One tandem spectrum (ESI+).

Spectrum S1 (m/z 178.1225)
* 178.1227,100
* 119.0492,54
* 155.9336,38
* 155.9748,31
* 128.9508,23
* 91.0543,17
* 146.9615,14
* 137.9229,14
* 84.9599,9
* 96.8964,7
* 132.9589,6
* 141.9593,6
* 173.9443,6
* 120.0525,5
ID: Ion formula probably C11H16NO+. RT = 13.1 min

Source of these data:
Mass spectrometer: Q Exactive
Study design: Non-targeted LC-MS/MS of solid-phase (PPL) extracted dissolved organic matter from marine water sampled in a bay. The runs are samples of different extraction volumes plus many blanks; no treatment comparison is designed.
Run details: run type: blank; method: positive mode
Study: Marine DOM Hawaii K-Bay Survey
Tags: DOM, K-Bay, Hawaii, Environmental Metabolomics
